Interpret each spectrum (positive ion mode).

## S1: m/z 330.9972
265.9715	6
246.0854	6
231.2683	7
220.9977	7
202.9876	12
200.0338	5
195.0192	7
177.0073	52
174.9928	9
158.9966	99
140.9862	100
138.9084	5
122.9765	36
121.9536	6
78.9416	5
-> Likely metal adduct ion. Estimated probability 0.73. tR 1.1 min.

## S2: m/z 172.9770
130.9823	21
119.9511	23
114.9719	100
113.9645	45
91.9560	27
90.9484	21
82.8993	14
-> Likely inorganic or metal-containing ion. Estimated probability 0.80. tR 1.1 min.

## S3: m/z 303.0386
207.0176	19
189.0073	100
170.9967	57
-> Likely metal adduct ion. Estimated probability 0.74. tR 4.1 min.

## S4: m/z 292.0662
247.9642	6
232.2074	6
190.9135	6
182.0463	11
166.0499	6	C8H8NO3+
154.0508	14	C7H8NO3+
146.0463	7
136.0883	5
128.0345	100	C5H6NO3+
110.0607	7	C6H8NO+
100.0396	43	C4H6NO2+
97.8722	5
51.0432	6
-> Best ion formula, uncertain: C10H14NO9+. Estimated probability 0.80. tR 1.1 min.

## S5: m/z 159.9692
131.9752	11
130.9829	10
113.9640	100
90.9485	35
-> Likely inorganic or metal-containing ion. Estimated probability 0.65. tR 1.4 min.

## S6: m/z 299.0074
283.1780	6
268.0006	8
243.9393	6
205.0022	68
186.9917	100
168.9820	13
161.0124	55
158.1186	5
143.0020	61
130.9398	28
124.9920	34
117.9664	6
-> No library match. Formula candidates: C8H13O8P2+, score 0.18. tR 3.5 min.

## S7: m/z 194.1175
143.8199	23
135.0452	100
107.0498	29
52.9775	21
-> The ion is C11H16NO2+. tR 1.2 min.

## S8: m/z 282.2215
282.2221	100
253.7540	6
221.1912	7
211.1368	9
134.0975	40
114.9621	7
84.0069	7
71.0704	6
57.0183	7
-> The ion is C20H28N+. This scan alone may not settle the call. tR 0.3 min.

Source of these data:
Instrument: Thermo Fusion
Sample: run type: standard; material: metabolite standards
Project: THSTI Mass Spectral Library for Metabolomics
